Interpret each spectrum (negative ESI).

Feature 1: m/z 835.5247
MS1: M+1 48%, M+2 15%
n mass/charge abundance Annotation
1 113.025 10 C5H5O3-
2 171.103 10 C9H15O3-
3 179.057 4 C6H11O6-
4 235.076 10 C16H11O2-
5 253.090 11
6 275.197 15
7 277.219 100 C18H29O2-
8 278.222 14
9 279.226 5
10 292.199 4
11 293.211 81 C18H29O3-
12 294.218 19
13 460.227 6
14 513.312 14
Assignment: Tentative composition C46H75O13-. This scan alone may not settle the call. Elutes at 181 s. Energy setting: 20.

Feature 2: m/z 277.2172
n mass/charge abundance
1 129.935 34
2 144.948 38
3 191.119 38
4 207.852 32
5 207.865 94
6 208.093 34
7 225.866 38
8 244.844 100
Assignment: Tentative composition C18H29O2-. This scan alone may not settle the call. Some main peaks are unassigned, so the spectrum may be mixed. Elutes at 143 s. Energy setting: 20.

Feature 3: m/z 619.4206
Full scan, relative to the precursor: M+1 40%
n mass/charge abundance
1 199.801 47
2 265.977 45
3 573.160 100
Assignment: Tentative composition C36H59O8-. This scan alone may not settle the call. Some main peaks are unassigned, so the spectrum may be mixed. Elutes at 192 s. Energy setting: 20.

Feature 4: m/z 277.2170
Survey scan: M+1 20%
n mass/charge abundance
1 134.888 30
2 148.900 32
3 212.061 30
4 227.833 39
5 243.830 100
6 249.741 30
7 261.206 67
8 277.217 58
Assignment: Tentative composition C18H29O2-. This scan alone may not settle the call. Some main peaks are unassigned, so the spectrum may be mixed. Elutes at 145 s. Energy setting: 20.

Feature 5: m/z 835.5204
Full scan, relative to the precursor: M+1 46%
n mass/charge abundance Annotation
1 211.139 6
2 235.170 8 C15H23O2-
3 253.097 8
4 275.200 38 C18H27O2-
5 275.345 8
6 277.217 93 C18H29O2-
7 278.217 14
8 278.229 6
9 293.213 100 C18H29O3-
10 293.339 9
11 789.466 5
12 789.512 7 C45H73O11- (CH2O2 lost)
Assignment: Tentative composition C46H75O13-. This scan alone may not settle the call. Elutes at 178 s. Energy setting: 20.

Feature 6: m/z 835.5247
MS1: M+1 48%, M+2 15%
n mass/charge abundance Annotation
1 113.030 4
2 149.040 7
3 161.053 5
4 253.097 13
5 275.201 33 C18H27O2-
6 275.217 15
7 277.218 100 C18H29O2-
8 278.211 14
9 278.226 16
10 293.218 73
11 294.196 15
12 413.489 6
13 511.301 11
14 512.300 8
15 512.334 4
16 513.315 17
17 529.319 8
18 554.408 5
19 554.433 5
20 771.467 6 C44H67O11- (C2H8O2 lost)
21 789.502 7
22 789.546 9
23 790.495 5
Assignment: Tentative composition C46H75O13-. This scan alone may not settle the call. Elutes at 181 s. Energy setting: 20.

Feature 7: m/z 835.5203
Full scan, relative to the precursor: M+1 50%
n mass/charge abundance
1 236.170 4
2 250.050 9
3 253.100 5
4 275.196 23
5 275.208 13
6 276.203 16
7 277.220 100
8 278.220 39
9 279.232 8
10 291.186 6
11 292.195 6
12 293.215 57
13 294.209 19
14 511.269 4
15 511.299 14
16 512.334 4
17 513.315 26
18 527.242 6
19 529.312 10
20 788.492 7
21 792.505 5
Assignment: Tentative composition C46H75O13-. This scan alone may not settle the call. Elutes at 179 s. Energy setting: 20.

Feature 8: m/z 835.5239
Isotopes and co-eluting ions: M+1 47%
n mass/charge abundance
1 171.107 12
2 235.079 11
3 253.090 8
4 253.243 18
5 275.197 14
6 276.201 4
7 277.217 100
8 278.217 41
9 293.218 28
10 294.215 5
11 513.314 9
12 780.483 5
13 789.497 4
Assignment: Tentative composition C46H75O13-. This scan alone may not settle the call. Some main peaks are unassigned, so the spectrum may be mixed. Elutes at 182 s. Energy setting: 20.

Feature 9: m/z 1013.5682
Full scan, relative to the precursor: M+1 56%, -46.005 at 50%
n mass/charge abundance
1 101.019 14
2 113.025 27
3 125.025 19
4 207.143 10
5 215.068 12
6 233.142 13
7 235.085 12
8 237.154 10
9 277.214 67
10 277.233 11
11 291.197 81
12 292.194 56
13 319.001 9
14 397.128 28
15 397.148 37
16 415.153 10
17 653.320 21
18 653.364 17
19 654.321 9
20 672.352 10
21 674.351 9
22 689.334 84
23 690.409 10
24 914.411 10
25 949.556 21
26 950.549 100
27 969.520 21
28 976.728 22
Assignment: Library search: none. No confident formula. Losses from the precursor: CH2O2 + H2O to 949.556. Elutes at 164 s. Energy setting: 20.

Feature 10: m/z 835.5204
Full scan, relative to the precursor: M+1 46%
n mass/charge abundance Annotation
1 253.092 28 C9H17O8-
2 275.202 42 C18H27O2-
3 276.205 4
4 277.218 100 C18H29O2-
5 278.223 38
6 292.202 5
7 293.211 91 C18H29O3-
8 294.218 13
9 511.287 12 C27H43O9-
10 513.300 11
11 514.318 13
12 528.164 5
13 553.424 12 C36H57O4-
14 772.531 4
15 789.516 14 C45H73O11- (CH2O2 lost)
16 791.514 4
Assignment: Tentative composition C46H75O13-. This scan alone may not settle the call. Elutes at 178 s. Energy setting: 20.

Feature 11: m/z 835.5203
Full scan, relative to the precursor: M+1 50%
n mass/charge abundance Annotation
1 253.094 11 C9H17O8-
2 275.204 21
3 277.215 100 C18H29O2-
4 278.225 33
5 293.212 62 C18H29O3-
6 294.218 43
7 513.315 13
8 529.292 9
9 788.513 6
10 789.523 4 C45H73O11- (CH2O2 lost)
11 790.506 7
12 833.516 4
Assignment: Tentative composition C46H75O13-. This scan alone may not settle the call. Elutes at 179 s. Energy setting: 20.

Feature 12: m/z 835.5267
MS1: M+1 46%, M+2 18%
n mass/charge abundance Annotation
1 171.106 6
2 235.086 17
3 253.093 15 C9H17O8-
4 254.088 4
5 275.200 24 C18H27O2-
6 276.209 12
7 277.218 100 C18H29O2-
8 278.217 13
9 279.273 7
10 279.335 7
11 291.193 7
12 293.209 58 C18H29O3-
13 294.205 5
14 294.220 6
15 512.302 7
16 513.303 9 C27H45O9-
Assignment: Tentative composition C46H75O13-. This scan alone may not settle the call. Elutes at 180 s. Energy setting: 20.

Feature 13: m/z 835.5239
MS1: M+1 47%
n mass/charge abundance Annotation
1 108.024 6
2 171.102 7 C9H15O3-
3 235.083 8 C9H15O7-
4 235.096 10 C13H15O4-
5 253.101 22 C20H13-
6 277.221 98
7 278.222 31
8 291.205 7
9 293.214 100 C18H29O3-
10 294.220 14
11 511.286 9
12 513.319 32 C31H45O6-
13 553.414 7 C32H57O7-
14 789.530 5
15 790.535 16
Assignment: Tentative composition C46H75O13-. This scan alone may not settle the call. Elutes at 181 s. Energy setting: 20.

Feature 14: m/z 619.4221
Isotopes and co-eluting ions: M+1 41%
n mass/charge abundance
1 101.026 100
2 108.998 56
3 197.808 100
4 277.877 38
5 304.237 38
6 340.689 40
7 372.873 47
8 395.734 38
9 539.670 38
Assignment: Tentative composition C36H59O8-. This scan alone may not settle the call. Some main peaks are unassigned, so the spectrum may be mixed. Elutes at 192 s. Energy setting: 20.

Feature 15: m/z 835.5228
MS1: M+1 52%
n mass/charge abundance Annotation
1 220.913 4
2 235.079 5
3 235.171 5 C15H23O2-
4 236.091 4
5 253.096 10
6 275.197 60
7 276.204 6
8 277.216 100 C18H29O2-
9 278.224 15
10 293.213 55 C18H29O3-
11 294.213 7
12 295.233 4
13 472.216 4
14 514.316 5
15 553.460 4 C37H61O3-
16 774.508 8
Assignment: Tentative composition C46H75O13-. This scan alone may not settle the call. Elutes at 178 s. Energy setting: 20.

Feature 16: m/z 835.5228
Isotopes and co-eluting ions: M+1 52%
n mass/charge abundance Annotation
1 161.050 8
2 211.144 7
3 235.172 6 C15H23O2-
4 253.093 20 C9H17O8-
5 254.093 11
6 275.194 20
7 275.209 17
8 277.219 100 C18H29O2-
9 278.207 6
10 278.226 11
11 278.781 8
12 279.071 5 C10H15O9-
13 293.212 79 C18H29O3-
14 294.212 9
15 295.220 8
16 513.315 7
17 514.316 8
18 530.298 39
19 590.958 6
Assignment: Tentative composition C46H75O13-. This scan alone may not settle the call. Elutes at 177 s. Energy setting: 20.

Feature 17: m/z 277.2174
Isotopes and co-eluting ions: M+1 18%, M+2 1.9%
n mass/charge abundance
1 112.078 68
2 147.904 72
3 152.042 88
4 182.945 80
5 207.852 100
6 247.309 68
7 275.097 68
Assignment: Tentative composition C18H29O2-. This scan alone may not settle the call. Some main peaks are unassigned, so the spectrum may be mixed. Elutes at 144 s. Energy setting: 20.

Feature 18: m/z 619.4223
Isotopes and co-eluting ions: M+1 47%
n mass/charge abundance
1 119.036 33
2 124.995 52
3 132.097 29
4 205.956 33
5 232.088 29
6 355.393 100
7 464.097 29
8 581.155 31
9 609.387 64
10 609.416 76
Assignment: Tentative composition C36H59O8-. This scan alone may not settle the call. Elutes at 193 s. Energy setting: 20.

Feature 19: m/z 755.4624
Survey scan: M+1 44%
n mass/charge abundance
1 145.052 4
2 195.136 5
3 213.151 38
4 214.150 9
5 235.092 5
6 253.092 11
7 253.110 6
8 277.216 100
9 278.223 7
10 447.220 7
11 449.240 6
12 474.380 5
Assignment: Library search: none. Ranked ion formulas (unconfirmed): C39H68N2O10P- (97% of fragment height). Elutes at 141 s. Energy setting: 20.

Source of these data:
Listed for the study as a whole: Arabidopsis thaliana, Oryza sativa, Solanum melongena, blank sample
Acquired on: Waters XEVO-G2QTOF
Data set: A lipidome atlas in MS-DIAL 4 (Plants study)
